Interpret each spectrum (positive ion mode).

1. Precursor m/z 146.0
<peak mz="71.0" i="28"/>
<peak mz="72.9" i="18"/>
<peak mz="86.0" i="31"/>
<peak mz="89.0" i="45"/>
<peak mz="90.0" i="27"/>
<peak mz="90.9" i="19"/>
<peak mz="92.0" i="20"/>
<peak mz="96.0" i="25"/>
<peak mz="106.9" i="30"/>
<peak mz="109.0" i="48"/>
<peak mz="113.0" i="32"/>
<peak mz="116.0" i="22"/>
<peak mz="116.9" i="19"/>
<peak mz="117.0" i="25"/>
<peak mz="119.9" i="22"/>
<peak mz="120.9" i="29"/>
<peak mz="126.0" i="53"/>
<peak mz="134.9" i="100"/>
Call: Likely inorganic or metal-containing ion. This scan alone may not settle the call. RT = 155 s

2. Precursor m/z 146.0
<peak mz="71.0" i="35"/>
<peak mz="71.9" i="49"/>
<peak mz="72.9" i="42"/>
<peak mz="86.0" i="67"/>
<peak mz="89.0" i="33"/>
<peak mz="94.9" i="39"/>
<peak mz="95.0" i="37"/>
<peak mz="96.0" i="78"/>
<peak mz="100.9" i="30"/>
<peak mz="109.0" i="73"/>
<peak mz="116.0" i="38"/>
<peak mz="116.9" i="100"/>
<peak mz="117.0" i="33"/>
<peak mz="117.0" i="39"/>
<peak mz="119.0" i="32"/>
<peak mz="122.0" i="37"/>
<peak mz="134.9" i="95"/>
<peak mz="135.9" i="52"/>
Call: Likely inorganic or metal-containing ion. This scan alone may not settle the call. RT = 157 s

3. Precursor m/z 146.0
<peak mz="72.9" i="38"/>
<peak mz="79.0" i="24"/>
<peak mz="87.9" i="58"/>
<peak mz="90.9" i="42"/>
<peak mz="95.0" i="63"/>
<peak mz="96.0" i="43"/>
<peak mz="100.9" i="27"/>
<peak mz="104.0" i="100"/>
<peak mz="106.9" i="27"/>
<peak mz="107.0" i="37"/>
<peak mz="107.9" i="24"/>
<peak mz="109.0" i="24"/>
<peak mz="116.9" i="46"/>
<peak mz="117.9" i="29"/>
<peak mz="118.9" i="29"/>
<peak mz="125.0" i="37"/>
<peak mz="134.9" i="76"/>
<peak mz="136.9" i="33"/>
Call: Likely inorganic or metal-containing ion. This scan alone may not settle the call. RT = 172 s

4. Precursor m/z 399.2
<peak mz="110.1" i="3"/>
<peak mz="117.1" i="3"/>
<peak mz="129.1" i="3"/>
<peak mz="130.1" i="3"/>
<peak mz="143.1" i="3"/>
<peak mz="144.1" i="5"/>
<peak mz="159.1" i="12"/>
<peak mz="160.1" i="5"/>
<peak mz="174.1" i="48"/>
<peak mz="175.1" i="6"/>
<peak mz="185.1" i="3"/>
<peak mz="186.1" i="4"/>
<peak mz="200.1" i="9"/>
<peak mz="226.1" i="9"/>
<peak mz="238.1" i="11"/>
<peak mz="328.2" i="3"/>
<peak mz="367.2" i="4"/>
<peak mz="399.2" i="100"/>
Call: [M+H]+ of C23H30N2O4, probably Mitragynine, CCC1CN2CCc3c([nH]c4cccc(OC)c34)C2CC1C(=COC)C(=O)OC. RT = 175 s.
Candidates for C23H30N2O4 [M+H]+, with the chance of each: Mitragynine, CCC1CN2CCc3c([nH]c4cccc(OC)c34)C2CC1C(=COC)C(=O)OC: 0.82; something else: 0.18

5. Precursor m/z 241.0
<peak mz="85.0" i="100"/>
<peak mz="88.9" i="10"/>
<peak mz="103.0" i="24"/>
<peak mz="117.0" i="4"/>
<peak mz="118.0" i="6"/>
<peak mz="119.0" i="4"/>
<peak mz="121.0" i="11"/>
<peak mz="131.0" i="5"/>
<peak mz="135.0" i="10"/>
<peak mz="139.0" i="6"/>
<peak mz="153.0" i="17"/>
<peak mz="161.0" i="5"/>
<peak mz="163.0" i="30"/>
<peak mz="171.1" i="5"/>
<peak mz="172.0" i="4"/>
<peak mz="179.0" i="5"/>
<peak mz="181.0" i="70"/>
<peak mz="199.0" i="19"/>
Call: Likely inorganic or metal-containing ion. RT = 178 s

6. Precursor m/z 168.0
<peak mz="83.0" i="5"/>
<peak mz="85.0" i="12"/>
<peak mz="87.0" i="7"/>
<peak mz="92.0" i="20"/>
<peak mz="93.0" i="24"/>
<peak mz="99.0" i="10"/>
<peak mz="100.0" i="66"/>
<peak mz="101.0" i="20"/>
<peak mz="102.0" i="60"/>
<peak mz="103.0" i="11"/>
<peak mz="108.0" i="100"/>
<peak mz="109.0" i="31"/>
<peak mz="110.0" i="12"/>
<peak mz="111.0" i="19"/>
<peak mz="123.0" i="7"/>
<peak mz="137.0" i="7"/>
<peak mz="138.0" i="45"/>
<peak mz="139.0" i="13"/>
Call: Likely magnesium adduct ion: MgC5H8N2OS+. RT = 181 s

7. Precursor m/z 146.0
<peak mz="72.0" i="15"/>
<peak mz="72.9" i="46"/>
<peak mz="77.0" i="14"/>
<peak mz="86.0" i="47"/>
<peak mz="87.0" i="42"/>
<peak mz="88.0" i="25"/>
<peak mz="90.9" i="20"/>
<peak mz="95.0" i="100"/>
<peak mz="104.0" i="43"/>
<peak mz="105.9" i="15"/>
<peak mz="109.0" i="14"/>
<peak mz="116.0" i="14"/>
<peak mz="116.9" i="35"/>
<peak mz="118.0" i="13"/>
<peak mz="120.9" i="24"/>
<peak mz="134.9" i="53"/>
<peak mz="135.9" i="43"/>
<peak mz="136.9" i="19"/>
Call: Likely inorganic or metal-containing ion. This scan alone may not settle the call. RT = 186 s

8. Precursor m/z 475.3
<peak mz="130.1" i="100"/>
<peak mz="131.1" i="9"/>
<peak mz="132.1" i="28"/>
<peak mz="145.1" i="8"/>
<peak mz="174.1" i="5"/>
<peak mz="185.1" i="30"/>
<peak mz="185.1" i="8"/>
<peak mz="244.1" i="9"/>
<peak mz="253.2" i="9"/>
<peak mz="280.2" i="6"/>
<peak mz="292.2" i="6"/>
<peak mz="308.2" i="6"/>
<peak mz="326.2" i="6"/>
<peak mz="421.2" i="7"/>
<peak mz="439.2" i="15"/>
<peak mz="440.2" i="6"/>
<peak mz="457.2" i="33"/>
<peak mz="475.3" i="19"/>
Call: Ion formula probably C29H35N2O4+. RT = 193 s.
Candidates for C29H34N2O4 [M+H]+, with the chance of each: Cytochalasin X, CC1=C(C)C2C(Cc3c[nH]c4ccccc34)NC(=O)C23C(=O)CCC(=O)CC(C)CC=CC3C1O: 0.19; something else: 0.81

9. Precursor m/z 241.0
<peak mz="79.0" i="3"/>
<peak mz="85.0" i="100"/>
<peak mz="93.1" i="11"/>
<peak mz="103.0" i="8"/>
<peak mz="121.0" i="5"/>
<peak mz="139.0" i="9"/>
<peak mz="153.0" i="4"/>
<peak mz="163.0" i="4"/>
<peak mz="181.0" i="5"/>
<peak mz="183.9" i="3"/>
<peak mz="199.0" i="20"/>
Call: Likely inorganic or metal-containing ion. RT = 199 s

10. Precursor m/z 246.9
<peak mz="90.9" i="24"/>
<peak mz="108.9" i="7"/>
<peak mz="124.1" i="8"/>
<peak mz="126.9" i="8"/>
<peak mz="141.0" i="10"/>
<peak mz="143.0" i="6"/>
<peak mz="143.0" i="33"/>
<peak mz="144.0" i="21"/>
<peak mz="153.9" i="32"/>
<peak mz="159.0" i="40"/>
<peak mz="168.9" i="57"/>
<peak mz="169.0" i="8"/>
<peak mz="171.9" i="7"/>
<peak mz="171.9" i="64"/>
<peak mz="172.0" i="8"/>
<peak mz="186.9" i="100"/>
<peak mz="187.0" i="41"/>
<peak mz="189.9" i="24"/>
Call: Likely inorganic or metal-containing ion. RT = 226 s

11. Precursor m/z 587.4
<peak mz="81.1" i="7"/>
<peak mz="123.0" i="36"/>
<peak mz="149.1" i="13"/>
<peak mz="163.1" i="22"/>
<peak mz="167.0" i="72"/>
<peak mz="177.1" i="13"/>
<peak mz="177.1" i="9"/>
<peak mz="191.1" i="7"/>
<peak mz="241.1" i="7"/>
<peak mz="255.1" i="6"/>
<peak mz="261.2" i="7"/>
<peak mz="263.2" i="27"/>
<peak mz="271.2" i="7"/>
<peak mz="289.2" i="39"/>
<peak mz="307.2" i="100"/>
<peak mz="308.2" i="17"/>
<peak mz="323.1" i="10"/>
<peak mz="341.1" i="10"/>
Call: Tentatively Integracin B, CCCC(O)CCCCCCCc1cc(O)cc(O)c1C(=O)OC(CCC)CCCCCCCc1cc(O)cc(O)c1 or a related isomer (C35H54O7, [M+H]+). RT = 264 s.
Candidates for C35H54O7 [M+H]+, with the chance of each: Integracin B, CCCC(O)CCCCCCCc1cc(O)cc(O)c1C(=O)OC(CCC)CCCCCCCc1cc(O)cc(O)c1: 0.57; something else: 0.43

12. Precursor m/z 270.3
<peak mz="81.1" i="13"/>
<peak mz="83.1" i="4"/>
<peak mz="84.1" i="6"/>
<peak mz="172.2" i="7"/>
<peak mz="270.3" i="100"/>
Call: Ion formula probably C17H36NO+. This scan alone may not settle the call. RT = 308 s

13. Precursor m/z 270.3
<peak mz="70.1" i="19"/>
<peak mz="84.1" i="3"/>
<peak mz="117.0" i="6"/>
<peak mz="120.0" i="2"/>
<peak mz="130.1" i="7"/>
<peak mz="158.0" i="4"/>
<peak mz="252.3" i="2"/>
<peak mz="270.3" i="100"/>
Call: Ion formula probably C17H36NO+. This scan alone may not settle the call. RT = 310 s

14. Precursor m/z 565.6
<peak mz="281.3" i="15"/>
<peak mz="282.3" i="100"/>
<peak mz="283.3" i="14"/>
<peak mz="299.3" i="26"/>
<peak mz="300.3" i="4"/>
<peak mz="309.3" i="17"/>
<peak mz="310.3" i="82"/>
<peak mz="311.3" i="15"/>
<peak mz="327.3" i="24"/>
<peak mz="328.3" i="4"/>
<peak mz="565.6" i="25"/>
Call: [M+H]+ of C36H72N2O2; probably N-[2-(hexadecanoylamino)ethyl]octadecanamide, CCCCCCCCCCCCCCCCCC(=O)NCCNC(=O)CCCCCCCCCCCCCCC or a near isomer. Class: Fatty Acyls. RT = 340 s.
Candidates for C36H72N2O2 [M+H]+, with the chance of each: N-[2-(hexadecanoylamino)ethyl]octadecanamide, CCCCCCCCCCCCCCCCCC(=O)NCCNC(=O)CCCCCCCCCCCCCCC: 0.73; something else: 0.27

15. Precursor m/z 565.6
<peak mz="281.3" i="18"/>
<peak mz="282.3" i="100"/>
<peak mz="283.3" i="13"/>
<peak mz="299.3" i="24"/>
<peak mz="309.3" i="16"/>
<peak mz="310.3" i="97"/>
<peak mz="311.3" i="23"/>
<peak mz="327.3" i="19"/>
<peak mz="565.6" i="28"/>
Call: [M+H]+ of C36H72N2O2; probably N-[2-(hexadecanoylamino)ethyl]octadecanamide, CCCCCCCCCCCCCCCCCC(=O)NCCNC(=O)CCCCCCCCCCCCCCC or a near isomer. RT = 341 s.
Candidates for C36H72N2O2 [M+H]+, with the chance of each: N-[2-(hexadecanoylamino)ethyl]octadecanamide, CCCCCCCCCCCCCCCCCC(=O)NCCNC(=O)CCCCCCCCCCCCCCC: 0.73; something else: 0.27

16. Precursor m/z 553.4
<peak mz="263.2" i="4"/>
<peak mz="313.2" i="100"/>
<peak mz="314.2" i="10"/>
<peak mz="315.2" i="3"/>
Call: C30H58NaO5S+; most likely C30H58O5S as [M+Na]+. No structure assigned. RT = 350 s.
Candidates for C30H58O5S [M+Na]+, with the chance of each: Didodecyl 3,3'-sulphinylbispropionate, CCCCCCCCCCCCOC(=O)CC[S+]([O-])CCC(=O)OCCCCCCCCCCCC: 0.37; something else: 0.63

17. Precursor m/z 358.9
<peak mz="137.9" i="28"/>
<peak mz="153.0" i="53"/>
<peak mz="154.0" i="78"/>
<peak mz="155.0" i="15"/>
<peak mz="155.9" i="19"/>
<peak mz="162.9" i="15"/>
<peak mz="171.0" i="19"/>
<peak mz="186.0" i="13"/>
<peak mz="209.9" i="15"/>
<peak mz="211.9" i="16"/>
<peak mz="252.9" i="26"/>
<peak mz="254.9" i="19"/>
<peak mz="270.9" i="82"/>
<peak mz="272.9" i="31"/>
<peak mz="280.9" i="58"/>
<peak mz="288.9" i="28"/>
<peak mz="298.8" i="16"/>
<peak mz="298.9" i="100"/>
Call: Likely inorganic or metal-containing ion. This scan alone may not settle the call. RT = 350 s

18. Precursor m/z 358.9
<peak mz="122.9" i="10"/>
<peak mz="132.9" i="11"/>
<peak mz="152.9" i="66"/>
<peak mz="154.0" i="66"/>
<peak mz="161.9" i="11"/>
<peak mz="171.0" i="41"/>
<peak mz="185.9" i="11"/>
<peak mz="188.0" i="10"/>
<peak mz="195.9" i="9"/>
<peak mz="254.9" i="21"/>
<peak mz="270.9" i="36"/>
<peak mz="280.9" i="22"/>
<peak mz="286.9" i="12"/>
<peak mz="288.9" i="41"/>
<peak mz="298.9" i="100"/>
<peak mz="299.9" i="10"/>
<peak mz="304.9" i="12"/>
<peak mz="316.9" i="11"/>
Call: Likely inorganic or metal-containing ion. This scan alone may not settle the call. RT = 357 s

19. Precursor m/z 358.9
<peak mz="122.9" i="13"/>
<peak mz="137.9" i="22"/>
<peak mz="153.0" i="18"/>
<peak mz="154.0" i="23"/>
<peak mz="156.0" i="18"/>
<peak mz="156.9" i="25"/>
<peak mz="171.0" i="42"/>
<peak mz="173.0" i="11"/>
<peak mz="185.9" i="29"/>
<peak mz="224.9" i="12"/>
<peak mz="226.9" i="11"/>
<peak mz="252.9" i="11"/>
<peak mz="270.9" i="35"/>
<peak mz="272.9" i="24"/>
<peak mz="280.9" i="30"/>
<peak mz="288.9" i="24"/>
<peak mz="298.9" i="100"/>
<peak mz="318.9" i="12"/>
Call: Likely inorganic or metal-containing ion. This scan alone may not settle the call. RT = 359 s

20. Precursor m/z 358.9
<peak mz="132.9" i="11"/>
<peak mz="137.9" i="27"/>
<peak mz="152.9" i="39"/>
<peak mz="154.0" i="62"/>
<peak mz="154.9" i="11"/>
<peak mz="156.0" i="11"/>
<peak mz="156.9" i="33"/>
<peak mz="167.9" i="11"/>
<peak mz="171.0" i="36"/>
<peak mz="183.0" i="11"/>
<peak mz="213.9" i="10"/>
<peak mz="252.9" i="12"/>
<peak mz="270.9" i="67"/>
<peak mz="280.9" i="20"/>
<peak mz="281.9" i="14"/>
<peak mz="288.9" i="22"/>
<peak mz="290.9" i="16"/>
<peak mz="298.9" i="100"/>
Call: Likely inorganic or metal-containing ion. This scan alone may not settle the call. RT = 367 s

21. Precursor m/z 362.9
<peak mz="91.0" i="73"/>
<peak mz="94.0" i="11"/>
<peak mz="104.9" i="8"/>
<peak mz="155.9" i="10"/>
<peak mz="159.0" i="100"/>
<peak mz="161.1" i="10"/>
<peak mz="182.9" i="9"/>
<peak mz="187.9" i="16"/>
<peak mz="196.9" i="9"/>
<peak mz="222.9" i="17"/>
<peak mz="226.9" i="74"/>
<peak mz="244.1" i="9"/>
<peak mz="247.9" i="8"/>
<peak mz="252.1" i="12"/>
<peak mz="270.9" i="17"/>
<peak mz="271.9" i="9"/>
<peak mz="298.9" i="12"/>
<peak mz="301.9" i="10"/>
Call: Likely inorganic or metal-containing ion. This scan alone may not settle the call. RT = 434 s

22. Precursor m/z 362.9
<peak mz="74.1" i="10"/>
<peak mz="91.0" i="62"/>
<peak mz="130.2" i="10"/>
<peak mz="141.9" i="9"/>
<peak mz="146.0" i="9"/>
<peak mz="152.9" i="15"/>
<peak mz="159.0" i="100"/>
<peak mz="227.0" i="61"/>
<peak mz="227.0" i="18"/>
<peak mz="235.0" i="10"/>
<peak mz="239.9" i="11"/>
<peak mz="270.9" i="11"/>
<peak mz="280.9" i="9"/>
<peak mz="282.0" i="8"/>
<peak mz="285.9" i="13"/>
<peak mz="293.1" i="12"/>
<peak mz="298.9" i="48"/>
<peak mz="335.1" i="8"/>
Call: Likely inorganic or metal-containing ion. This scan alone may not settle the call. RT = 439 s

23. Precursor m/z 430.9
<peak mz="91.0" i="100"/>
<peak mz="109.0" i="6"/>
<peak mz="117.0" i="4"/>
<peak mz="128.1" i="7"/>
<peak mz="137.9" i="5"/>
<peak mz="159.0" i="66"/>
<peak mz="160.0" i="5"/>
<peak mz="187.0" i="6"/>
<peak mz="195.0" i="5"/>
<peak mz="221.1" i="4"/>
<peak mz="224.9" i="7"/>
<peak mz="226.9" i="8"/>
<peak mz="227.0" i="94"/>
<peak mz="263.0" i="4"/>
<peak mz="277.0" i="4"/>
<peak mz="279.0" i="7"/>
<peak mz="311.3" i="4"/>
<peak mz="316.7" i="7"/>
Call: Likely inorganic or metal-containing ion. RT = 442 s

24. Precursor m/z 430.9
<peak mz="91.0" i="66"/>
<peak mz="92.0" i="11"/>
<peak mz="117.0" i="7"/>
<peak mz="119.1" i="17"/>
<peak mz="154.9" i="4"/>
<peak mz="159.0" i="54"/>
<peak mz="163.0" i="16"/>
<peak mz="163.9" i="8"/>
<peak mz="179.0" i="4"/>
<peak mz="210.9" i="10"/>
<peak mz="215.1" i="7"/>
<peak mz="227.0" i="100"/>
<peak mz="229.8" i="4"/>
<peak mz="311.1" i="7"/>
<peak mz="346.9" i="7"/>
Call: Likely inorganic or metal-containing ion. RT = 444 s

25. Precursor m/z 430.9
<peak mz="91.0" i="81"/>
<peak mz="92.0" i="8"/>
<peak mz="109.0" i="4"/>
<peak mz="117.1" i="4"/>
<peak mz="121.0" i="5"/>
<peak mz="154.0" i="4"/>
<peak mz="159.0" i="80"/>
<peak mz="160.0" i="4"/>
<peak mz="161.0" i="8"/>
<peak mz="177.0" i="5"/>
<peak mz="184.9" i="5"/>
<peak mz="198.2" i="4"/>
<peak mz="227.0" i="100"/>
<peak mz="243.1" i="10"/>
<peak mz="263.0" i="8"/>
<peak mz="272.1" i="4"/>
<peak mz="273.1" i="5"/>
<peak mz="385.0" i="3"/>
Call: Likely inorganic or metal-containing ion. RT = 445 s

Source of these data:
Instrument: Maxis II HD Bruker q-TOF
Run type: standard
Data set: NIH NPAC ACONN Natural Products 2179 Standards analyzed by untargeted LC-MS/MS in positive ion mode part 2
Repository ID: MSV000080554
